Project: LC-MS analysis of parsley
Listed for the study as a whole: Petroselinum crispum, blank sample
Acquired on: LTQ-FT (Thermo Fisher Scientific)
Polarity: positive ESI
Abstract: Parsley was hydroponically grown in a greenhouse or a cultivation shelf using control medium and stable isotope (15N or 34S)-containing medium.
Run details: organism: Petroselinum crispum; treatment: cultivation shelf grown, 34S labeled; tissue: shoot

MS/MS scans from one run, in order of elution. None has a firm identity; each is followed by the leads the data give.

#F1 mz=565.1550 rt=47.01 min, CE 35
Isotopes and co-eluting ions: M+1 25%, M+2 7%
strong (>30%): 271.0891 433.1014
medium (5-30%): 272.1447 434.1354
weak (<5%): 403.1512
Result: Ion formula probably C26H29O14+. A better scan would help confirm this. Much of the strong signal is not assigned to this ion.

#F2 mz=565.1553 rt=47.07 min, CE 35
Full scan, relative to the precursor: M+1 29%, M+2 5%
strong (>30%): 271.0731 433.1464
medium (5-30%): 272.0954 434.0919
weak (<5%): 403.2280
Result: Ion formula probably C26H29O14+. A better scan would help confirm this.

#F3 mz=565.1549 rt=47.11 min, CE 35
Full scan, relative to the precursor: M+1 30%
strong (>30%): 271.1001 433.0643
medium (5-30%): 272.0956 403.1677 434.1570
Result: Ion formula probably C26H29O14+. A better scan would help confirm this.

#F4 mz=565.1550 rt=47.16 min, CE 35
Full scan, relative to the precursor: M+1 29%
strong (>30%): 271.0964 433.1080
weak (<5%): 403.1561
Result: Ion formula probably C26H29O14+. A better scan would help confirm this.

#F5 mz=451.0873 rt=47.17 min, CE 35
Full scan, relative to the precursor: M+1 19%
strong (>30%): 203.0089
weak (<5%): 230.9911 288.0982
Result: Candidate ion formulas, none certain: C12H25N2O12P2+, score 0.17.

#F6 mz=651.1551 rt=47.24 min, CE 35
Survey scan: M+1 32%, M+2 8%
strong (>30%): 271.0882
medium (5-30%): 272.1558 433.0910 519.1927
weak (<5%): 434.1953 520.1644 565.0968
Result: Candidate ion formulas, none certain: C21H37N2O17P2+, score 0.11.

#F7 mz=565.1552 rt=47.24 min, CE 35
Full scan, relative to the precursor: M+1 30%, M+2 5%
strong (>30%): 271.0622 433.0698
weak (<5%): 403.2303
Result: Ion formula C26H29O14+; adduct and structure open. A better scan would help confirm this.

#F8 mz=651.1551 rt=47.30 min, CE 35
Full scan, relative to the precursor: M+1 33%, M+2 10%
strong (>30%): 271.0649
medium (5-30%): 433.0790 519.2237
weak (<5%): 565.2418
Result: Ion formula probably C29H31O17+.
Candidates, with the chance of each: 18% Malonylapiin, O=C(O)CC(=O)OCC1OC(Oc2cc(O)c3c(=O)cc(-c4ccc(O)cc4)oc3c2)C(OC2OCC(O)(CO)C2O)C(O)C1O as [M+H]+; 6% O=C(O)CC(=O)OCC1OC(Oc2cc3c(O)cc(O)cc3[o+]c2-c2ccc(O)cc2)C(OC2OCC(O)C(O)C2O)C(O)C1O as [M]+; 5% Apigenin 7-O-(6''-malonyl-apiosyl-glucoside), O=C(O)CC(=O)OCC1OC(OCC2OC(Oc3cc(O)c4c(=O)cc(-c5ccc(O)cc5)oc4c3)C(O)C(O)C2O)C(O)C1O as [M+H]+; 71% none of these

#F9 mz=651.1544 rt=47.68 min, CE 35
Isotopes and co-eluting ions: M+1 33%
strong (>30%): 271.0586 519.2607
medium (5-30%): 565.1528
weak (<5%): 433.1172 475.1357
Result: Ion formula probably C29H31O17+. The call may need more than this one scan.

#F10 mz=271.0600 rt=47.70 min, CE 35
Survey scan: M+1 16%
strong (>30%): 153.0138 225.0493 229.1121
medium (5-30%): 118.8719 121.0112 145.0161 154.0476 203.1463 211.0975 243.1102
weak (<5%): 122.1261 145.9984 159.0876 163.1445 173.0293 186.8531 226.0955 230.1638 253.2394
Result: Ion formula probably C15H11O5+. Much of the strong signal is not assigned to this ion.

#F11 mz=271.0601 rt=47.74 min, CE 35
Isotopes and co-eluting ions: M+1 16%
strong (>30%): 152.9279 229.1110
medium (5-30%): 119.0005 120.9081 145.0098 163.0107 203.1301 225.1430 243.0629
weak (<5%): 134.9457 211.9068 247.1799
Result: Ion formula probably C15H11O5+. A better scan would help confirm this. Much of the strong signal is not assigned to this ion.

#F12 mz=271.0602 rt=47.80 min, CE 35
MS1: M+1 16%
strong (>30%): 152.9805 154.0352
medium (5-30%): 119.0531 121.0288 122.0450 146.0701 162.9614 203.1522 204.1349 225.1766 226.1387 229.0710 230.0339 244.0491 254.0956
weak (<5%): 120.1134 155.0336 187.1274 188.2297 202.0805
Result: Ion formula probably C15H11O5+. A better scan would help confirm this.

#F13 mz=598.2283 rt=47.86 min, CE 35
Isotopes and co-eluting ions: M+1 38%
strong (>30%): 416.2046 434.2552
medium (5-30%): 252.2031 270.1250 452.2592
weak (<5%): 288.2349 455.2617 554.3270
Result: Unknown.

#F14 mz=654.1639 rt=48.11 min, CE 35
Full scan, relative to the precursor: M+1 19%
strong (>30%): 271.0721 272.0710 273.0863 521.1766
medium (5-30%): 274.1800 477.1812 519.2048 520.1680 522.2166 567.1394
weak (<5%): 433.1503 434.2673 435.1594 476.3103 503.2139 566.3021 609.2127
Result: Candidate ion formulas, none certain: C20H36N3O19S+, score 0.26.

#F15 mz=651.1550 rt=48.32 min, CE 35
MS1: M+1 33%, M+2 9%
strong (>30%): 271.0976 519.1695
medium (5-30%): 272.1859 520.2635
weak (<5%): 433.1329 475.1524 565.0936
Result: Ion formula C29H31O17+; adduct and structure open. A better scan would help confirm this.

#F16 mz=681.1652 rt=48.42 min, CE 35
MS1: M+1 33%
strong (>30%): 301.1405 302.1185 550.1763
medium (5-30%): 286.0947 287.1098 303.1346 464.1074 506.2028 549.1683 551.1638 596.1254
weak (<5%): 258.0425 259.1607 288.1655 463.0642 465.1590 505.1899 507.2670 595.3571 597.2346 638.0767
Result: Candidate ion formulas, none certain: C41H27F2N2O4S+, score 0.25.

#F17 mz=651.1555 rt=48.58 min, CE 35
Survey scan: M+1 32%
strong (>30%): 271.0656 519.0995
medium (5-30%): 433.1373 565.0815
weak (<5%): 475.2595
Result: Fragment formulas: 565.0815 C24H21O16+, 519.0995 C20H23O16+, 271.0656 C8H15O10+. Ion formula probably C29H31O17+.
Candidates for C29H30O17 [M+H]+, with the chance of each: 16% Malonylapiin, O=C(O)CC(=O)OCC1OC(Oc2cc(O)c3c(=O)cc(-c4ccc(O)cc4)oc3c2)C(OC2OCC(O)(CO)C2O)C(O)C1O; 84% none of these

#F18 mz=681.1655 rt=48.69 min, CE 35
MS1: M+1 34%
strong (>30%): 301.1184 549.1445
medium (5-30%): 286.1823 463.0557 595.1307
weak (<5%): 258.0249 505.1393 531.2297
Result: Candidate ion formulas, none certain: C22H39N2O18P2+, score 0.20.

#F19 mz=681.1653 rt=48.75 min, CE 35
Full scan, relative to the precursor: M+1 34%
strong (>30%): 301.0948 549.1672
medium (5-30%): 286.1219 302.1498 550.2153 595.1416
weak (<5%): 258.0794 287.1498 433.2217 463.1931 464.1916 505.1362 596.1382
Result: Ion formula probably C30H33O18+. A better scan would help confirm this. Much of the strong signal is not assigned to this ion.

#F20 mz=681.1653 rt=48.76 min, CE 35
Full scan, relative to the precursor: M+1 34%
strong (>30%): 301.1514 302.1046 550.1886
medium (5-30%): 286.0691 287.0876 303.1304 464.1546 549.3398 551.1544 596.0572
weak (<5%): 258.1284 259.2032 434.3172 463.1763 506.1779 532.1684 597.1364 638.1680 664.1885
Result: Ion formula probably C30H33O18+. A better scan would help confirm this. Much of the strong signal is not assigned to this ion.

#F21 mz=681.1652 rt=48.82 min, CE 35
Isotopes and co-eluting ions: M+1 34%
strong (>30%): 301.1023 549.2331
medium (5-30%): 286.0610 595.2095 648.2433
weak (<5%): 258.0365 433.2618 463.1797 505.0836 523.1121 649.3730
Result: Ion formula probably C30H33O18+. A better scan would help confirm this.
Candidates for C30H32O18 [M+H]+, with the chance of each: 25% Chrysoeriol 7-O-(6''-malonyl-apiosyl-glucoside), COc1cc(-c2cc(=O)c3c(O)cc(OC4OC(COC(=O)CC(=O)O)C(O)C(O)C4OC4OCC(O)(CO)C4O)cc3o2)ccc1O; 75% none of these

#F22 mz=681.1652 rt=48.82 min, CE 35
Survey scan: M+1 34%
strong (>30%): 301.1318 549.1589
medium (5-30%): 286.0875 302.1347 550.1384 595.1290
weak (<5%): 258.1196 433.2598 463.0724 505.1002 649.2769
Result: Ion formula probably C30H33O18+. A better scan would help confirm this. Much of the strong signal is not assigned to this ion.
